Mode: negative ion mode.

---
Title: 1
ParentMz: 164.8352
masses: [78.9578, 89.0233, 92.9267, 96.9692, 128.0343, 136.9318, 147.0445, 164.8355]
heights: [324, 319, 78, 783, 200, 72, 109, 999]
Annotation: Likely inorganic or metal-containing ion. This scan alone may not settle the call. The spectrum may be mixed. RT = 0.9 min CE 40.

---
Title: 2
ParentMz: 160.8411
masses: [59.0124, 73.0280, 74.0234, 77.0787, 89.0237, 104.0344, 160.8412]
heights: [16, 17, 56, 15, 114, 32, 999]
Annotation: Unknown. RT = 0.9 min CE 40.

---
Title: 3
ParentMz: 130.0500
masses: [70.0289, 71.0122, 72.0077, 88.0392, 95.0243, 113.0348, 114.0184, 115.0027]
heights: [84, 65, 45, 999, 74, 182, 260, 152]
label: ["C3H4NO- (C2H4O2 lost)", null, "C2H2NO2- (C3H6O lost)", "C3H6NO2- (C2H2O lost)", null, null, "C4H4NO3- (CH4 lost)", null]
Annotation: Ion C5H8NO3-, likely [M-H]- of C5H9NO3; structure open. The spectrum may be mixed. RT = 0.9 min CE 40.
Possible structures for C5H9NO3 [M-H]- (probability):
- N-acetylalanine, CC(=O)NC(C)C(=O)O 0.45
- 2-(1-hydroxyethenylamino)propanoic acid, C=C(O)NC(C)C(=O)O 0.04
- something else 0.51

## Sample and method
Source: Homo sapiens
Mass spectrometer: Thermo Orbitrap Exploris 120
This injection: material: whole blood; method: negative ion mode, C18; chromatography: Reversed phase; ACQUITY UPLC BEH C18 (100 x 2.1mm,1.7um)
Data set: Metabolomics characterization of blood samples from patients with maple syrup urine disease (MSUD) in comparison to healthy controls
